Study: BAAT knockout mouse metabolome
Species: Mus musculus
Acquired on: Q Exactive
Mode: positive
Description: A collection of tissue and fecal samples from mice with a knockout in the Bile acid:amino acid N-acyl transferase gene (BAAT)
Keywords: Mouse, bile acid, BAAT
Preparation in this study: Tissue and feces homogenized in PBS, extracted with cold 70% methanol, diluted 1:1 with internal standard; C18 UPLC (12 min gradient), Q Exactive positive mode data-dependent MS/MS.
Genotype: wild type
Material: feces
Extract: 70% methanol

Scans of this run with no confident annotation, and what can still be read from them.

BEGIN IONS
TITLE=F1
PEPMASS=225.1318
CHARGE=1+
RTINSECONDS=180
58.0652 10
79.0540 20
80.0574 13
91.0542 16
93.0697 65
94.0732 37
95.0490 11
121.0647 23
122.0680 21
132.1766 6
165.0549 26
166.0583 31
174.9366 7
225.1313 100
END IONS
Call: Neutral losses: C3H9N to 166.0583. Low-mass fragments fit 121.0647 C8H9O+, 95.0490 C6H7O+, 93.0697 C7H9+, 91.0542 C7H7+, 79.0540 C6H7+, 58.0652 C3H8N+. Commonly read as 91.0542 (benzyl or tropylium), though other structures fit.

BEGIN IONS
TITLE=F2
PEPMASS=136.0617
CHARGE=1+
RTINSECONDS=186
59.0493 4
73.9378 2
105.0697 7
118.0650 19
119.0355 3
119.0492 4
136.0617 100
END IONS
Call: Ion formula probably C5H6N5+.

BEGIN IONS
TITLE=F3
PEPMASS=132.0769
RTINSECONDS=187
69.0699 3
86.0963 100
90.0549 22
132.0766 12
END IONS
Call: The ion is C4H10N3O2+. Much of the strong signal is not assigned to this ion.

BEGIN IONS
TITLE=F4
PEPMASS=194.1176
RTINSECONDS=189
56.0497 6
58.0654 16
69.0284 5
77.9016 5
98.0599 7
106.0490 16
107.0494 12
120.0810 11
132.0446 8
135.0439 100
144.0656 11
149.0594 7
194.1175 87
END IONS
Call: [M]+ of C11H16NO2; best candidate, uncertain: (4-carboxyphenyl)methyl-trimethylazanium, C[N+](C)(C)Cc1ccc(C(=O)O)cc1. (p = 0.54).
Fragment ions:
  m/z 194.1175 C11H16NO2+ precursor
  m/z 149.0594 C9H9O2+ loss of C2H7N
  m/z 135.0439 C8H7O2+ loss of C3H9N
  m/z 132.0446 C8H6NO+ loss of C3H10O
  m/z 120.0810 C8H10N+ loss of C3H6O2
  m/z 107.0494 C7H7O+ loss of C4H9NO
  m/z 98.0599 C5H8NO+ loss of C6H8O
  m/z 58.0654 C3H8N+ loss of C8H8O2
  m/z 56.0497 C3H6N+ loss of C8H10O2
Candidates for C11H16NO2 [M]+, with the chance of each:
  (4-carboxyphenyl)methyl-trimethylazanium, C[N+](C)(C)Cc1ccc(C(=O)O)cc1: 0.54
  (3-carboxyphenyl)methyl-trimethylazanium, C[N+](C)(C)Cc1cccc(C(=O)O)c1: 0.06
  other: 0.40

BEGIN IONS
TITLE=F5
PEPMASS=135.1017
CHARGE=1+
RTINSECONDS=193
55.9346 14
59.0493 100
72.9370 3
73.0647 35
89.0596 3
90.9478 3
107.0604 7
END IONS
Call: [M+H]+ of C6H14O3, probably Diglyme, COCCOCCOC. Likely class: Organooxygen compounds. (p = 0.73).
Fragment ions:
  m/z 73.0647 C4H9O+ loss of C2H6O2
  m/z 59.0493 C3H7O+ loss of C3H8O2
Candidates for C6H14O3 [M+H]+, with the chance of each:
  Diglyme, COCCOCCOC: 0.73
  other: 0.27

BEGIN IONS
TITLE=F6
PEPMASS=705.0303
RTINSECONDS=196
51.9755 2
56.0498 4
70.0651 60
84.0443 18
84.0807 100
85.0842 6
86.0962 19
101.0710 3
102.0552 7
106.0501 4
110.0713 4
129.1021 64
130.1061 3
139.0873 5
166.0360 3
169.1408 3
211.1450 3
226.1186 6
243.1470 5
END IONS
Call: Low-mass fragments fit 102.0552 C4H8NO2+, 86.0962 C5H12N+, 84.0807 C5H10N+, 84.0443 C4H6NO+, 70.0651 C4H8N+. Commonly read as 86.0962 (leucine or isoleucine immonium), 84.0807 (lysine or pipecolate immonium), 84.0443 (glutamate or glutamine fragment), though other structures fit.

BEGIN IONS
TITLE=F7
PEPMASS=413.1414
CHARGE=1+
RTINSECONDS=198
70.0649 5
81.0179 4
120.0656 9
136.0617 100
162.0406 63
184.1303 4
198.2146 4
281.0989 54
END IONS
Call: [M+H]+ of C15H20N6O8, probably N6-Threonylcarbamoyladenosine, CC(O)C(NC(=O)Nc1ncnc2c1ncn2C1OC(CO)C(O)C1O)C(=O)O. Likely class: Purine nucleosides. (p = 0.76).
Fragment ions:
  m/z 281.0989 C10H13N6O4+ (*n1cnc2c(NC(=O)NC(C(=O)O)C(C)O)ncnc21)
  m/z 162.0406 C6H4N5O+
  m/z 136.0617 C5H6N5+ protonated adenine
  m/z 120.0656 C4H10NO3+ (*NC(C(=O)O)C(C)O)
  m/z 70.0649 C4H8N+
Candidates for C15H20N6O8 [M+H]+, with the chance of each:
  N6-Threonylcarbamoyladenosine, CC(O)C(NC(=O)Nc1ncnc2c1ncn2C1OC(CO)C(O)C1O)C(=O)O: 0.76
  other: 0.24

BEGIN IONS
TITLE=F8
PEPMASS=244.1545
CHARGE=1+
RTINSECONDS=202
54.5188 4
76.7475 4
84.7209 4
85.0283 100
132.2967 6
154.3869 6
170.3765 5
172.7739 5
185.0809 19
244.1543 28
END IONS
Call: The ion is C12H22NO4+. (p = 0.96).
Fragment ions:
  m/z 244.1543 C12H22NO4+ precursor
  m/z 185.0809 C9H13O4+ loss of C3H9N
  m/z 85.0283 C4H5O2+ loss of C8H17NO2

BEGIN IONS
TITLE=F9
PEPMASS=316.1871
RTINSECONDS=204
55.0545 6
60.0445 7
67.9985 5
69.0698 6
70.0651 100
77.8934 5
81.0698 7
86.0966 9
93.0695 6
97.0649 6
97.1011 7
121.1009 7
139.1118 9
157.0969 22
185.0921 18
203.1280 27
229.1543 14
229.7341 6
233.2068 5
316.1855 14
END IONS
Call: [M+H]+ of C14H25N3O5; a weak lead is Ser-Pro-Ile, CCC(C)C(NC(=O)C1CCCN1C(=O)C(N)CO)C(=O)O or something close to it. (p = 0.51).
Fragment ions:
  m/z 316.1855 C14H26N3O5+ precursor
  m/z 229.1543 C11H21N2O3+ loss of C3H5NO2
  m/z 203.1280 C10H19O4+ loss of C4H7N3O
  m/z 185.0921 C8H13N2O3+ loss of C6H13NO2
  m/z 157.0969 C7H13N2O2+ loss of C7H13NO3
  m/z 139.1118 C9H15O+ loss of C5H11N3O4
  m/z 121.1009 C9H13+ loss of C5H13N3O5
  m/z 97.1011 C7H13+
  m/z 97.0649 C6H9O+
  m/z 93.0695 C7H9+
  m/z 86.0966 C5H12N+
  m/z 81.0698 C6H9+
  m/z 70.0651 C4H8N+
  m/z 69.0698 C5H9+
  m/z 60.0445 C2H6NO+
  m/z 55.0545 C4H7+
Candidates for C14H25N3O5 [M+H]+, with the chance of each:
  Ser-Pro-Ile, CCC(C)C(NC(=O)C1CCCN1C(=O)C(N)CO)C(=O)O: 0.12
  Ser-Pro-Leu, CC(C)CC(NC(=O)C1CCCN1C(=O)C(N)CO)C(=O)O: 0.05
  other: 0.83

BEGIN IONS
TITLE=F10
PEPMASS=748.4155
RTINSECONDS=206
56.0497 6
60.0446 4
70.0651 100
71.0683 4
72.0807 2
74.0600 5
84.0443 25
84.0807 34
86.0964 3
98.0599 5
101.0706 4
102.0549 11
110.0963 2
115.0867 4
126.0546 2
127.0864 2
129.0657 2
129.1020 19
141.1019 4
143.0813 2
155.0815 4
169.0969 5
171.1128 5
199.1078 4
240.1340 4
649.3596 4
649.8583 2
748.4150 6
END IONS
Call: Candidate ion formulas, none certain: C42H58N3O9+, score 0.10. Low-mass fragments fit 169.0969 C8H13N2O2+, 102.0549 C4H8NO2+, 84.0807 C5H10N+, 84.0443 C4H6NO+, 74.0600 C3H8NO+, 70.0651 C4H8N+, 56.0497 C3H6N+. Commonly read as 84.0807 (lysine or pipecolate immonium), 84.0443 (glutamate or glutamine fragment), 70.0651 (proline immonium), though other structures fit.

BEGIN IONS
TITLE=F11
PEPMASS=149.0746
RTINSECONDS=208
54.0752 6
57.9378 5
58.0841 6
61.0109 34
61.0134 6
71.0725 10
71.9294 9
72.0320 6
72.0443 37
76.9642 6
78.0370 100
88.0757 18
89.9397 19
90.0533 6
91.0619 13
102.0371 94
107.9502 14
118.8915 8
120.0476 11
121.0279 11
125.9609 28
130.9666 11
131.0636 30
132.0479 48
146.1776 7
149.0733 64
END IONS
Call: [M+H]+ of C5H12N2OS, probably 3-amino-N-(2-sulfanylethyl)propanamide, NCCC(=O)NCCS. Likely class: Carboxylic acids and derivatives. (p = 0.76).
Fragment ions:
  m/z 149.0733 C5H13N2OS+ precursor
  m/z 132.0479 C5H10NOS+ loss of NH3
  m/z 131.0636 C5H11N2S+ loss of H2O
  m/z 120.0476 C4H10NOS+ loss of CH3N
  m/z 102.0371 C4H8NS+ loss of CH5NO
  m/z 88.0757 C4H10NO+ loss of CH3NS
  m/z 78.0370 C2H8NS+ loss of C3H5NO
  m/z 72.0443 C3H6NO+ loss of C2H7NS
  m/z 61.0109 C2H5S+ loss of C3H8N2O
Candidates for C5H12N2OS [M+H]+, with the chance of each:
  3-amino-N-(2-sulfanylethyl)propanamide, NCCC(=O)NCCS: 0.76
  other: 0.24

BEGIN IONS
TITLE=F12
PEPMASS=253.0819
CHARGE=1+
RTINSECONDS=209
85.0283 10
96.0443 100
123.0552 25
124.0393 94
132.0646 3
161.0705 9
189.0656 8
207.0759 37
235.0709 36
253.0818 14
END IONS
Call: [M+H]+ of C11H12N2O5, probably 2-(pyridine-2-carbonylamino)pentanedioic acid, O=C(O)CCC(NC(=O)c1ccccn1)C(=O)O. (p = 0.74).
Fragment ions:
  m/z 253.0818 C11H13N2O5+ precursor
  m/z 235.0709 C11H11N2O4+ loss of H2O
  m/z 207.0759 C10H11N2O3+ loss of CH2O2
  m/z 189.0656 C10H9N2O2+ loss of CH2O2 + H2O
  m/z 161.0705 C9H9N2O+ loss of C2H4O4
  m/z 124.0393 C6H6NO2+ loss of C5H7NO3
  m/z 123.0552 C6H7N2O+ (*NC(=O)c1ccccn1)
  m/z 96.0443 C5H6NO+ loss of C6H7NO4
  m/z 85.0283 C4H5O2+ loss of C7H8N2O3
Candidates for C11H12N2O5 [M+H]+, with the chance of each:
  2-(pyridine-2-carbonylamino)pentanedioic acid, O=C(O)CCC(NC(=O)c1ccccn1)C(=O)O: 0.74
  other: 0.26

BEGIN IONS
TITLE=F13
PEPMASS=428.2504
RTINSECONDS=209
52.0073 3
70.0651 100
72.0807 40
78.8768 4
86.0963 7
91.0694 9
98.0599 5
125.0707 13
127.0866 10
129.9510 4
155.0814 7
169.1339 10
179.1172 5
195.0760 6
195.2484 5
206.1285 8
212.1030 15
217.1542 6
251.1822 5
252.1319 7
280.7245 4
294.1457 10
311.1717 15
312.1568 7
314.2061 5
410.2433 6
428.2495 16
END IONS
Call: C19H34N5O6+; most likely C19H33N5O6 as [M+H]+. No structure assigned. (p = 0.89).
Fragment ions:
  m/z 428.2495 C19H34N5O6+ precursor
  m/z 314.2061 C15H28N3O4+ loss of C4H6N2O2
  m/z 311.1717 C14H23N4O4+ loss of C5H11NO2
  m/z 294.1457 C16H22O5+•
  m/z 217.1542 C10H21N2O3+
  m/z 212.1030 C9H14N3O3+
  m/z 206.1285 C11H16N3O+
  m/z 195.0760 C9H11N2O3+
  m/z 179.1172 C10H15N2O+
  m/z 169.1339 C9H17N2O+
  m/z 155.0814 C7H11N2O2+
  m/z 127.0866 C6H11N2O+
  m/z 125.0707 C6H9N2O+
  m/z 98.0599 C5H8NO+
  m/z 86.0963 C5H12N+
  m/z 72.0807 C4H10N+
  m/z 70.0651 C4H8N+
Candidates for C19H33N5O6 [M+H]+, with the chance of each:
  CC(C)C(NC(=O)C(NC(=O)C1CCCN1C(=O)C(N)CC(N)=O)C(C)C)C(=O)O (in silico): 0.17
  other: 0.83

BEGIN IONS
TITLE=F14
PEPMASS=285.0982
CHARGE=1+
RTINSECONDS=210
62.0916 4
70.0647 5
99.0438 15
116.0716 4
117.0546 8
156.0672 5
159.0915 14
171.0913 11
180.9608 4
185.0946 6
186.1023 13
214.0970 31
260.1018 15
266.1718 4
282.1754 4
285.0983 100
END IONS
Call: Low-mass fragments fit 171.0913 C11H11N2+, 159.0915 C10H11N2+, 117.0546 C5H9O3+, 99.0438 C5H7O2+, 70.0647 C4H8N+. Commonly read as 159.0915 (tryptophan immonium), though other structures fit.

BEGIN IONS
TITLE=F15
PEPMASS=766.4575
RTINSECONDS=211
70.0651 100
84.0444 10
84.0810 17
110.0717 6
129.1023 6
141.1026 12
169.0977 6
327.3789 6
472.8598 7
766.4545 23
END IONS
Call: Low-mass fragments fit 141.1026 C7H13N2O+, 84.0810 C5H10N+, 84.0444 C4H6NO+, 70.0651 C4H8N+. Commonly read as 84.0810 (lysine or pipecolate immonium), 70.0651 (proline immonium), though other structures fit.

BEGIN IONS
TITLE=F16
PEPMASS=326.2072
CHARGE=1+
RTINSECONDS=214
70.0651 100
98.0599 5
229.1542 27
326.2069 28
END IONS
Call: [M+H]+ of C16H27N3O4; a weak lead is Pro-Pro-Ile, CCC(C)C(NC(=O)C1CCCN1C(=O)C1CCCN1)C(=O)O or something close to it. Likely class: Polypeptides. (p = 0.52).
Fragment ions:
  m/z 326.2069 C16H28N3O4+ precursor
  m/z 229.1542 C11H21N2O3+ loss of C5H7NO
  m/z 98.0599 C5H8NO+
  m/z 70.0651 C4H8N+
Candidates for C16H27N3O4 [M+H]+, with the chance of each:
  Pro-Pro-Ile, CCC(C)C(NC(=O)C1CCCN1C(=O)C1CCCN1)C(=O)O: 0.10
  Pro-Pro-Leu, CC(C)CC(NC(=O)C1CCCN1C(=O)C1CCCN1)C(=O)O: 0.08
  other: 0.82

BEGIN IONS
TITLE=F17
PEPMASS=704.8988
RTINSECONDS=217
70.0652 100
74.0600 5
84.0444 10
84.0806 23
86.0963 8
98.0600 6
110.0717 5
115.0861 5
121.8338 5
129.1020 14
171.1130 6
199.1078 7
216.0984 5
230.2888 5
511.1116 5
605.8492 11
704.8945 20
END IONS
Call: Low-mass fragments fit 171.1130 C8H15N2O2+, 98.0600 C5H8NO+, 86.0963 C5H12N+, 84.0806 C5H10N+, 84.0444 C4H6NO+, 74.0600 C3H8NO+, 70.0652 C4H8N+. Commonly read as 84.0806 (lysine or pipecolate immonium), 70.0652 (proline immonium), though other structures fit.

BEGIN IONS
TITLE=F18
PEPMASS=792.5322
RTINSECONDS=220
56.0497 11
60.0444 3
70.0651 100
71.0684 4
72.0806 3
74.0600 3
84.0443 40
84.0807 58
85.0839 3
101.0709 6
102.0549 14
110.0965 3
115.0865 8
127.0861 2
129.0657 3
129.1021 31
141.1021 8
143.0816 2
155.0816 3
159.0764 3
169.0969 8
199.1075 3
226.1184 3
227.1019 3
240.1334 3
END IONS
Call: Low-mass fragments fit 169.0969 C8H13N2O2+, 141.1021 C7H13N2O+, 115.0865 C5H11N2O+, 102.0549 C4H8NO2+, 101.0709 C4H9N2O+, 84.0807 C5H10N+, 84.0443 C4H6NO+, 70.0651 C4H8N+, 56.0497 C3H6N+. Commonly read as 84.0807 (lysine or pipecolate immonium), 84.0443 (glutamate or glutamine fragment), 70.0651 (proline immonium), though other structures fit.

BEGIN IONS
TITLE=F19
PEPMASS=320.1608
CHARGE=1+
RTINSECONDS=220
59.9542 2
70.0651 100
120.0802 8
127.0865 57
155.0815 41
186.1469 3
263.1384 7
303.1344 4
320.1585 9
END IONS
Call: Likely Gly-Pro-Phe, NCC(=O)N1CCCC1C(=O)NC(Cc1ccccc1)C(=O)O or a close isomer (C16H21N3O4, [M+H]+). Likely class: Polypeptides. (p = 0.78).
Fragment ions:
  m/z 320.1585 C16H22N3O4+ precursor
  m/z 263.1384 C14H19N2O3+ loss of C2H3NO
  m/z 155.0815 C7H11N2O2+ loss of C9H11NO2
  m/z 127.0865 C6H11N2O+ loss of C10H11NO3
  m/z 120.0802 C8H10N+
  m/z 70.0651 C4H8N+
Candidates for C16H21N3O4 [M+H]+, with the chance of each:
  Gly-Pro-Phe, NCC(=O)N1CCCC1C(=O)NC(Cc1ccccc1)C(=O)O: 0.78
  other: 0.22
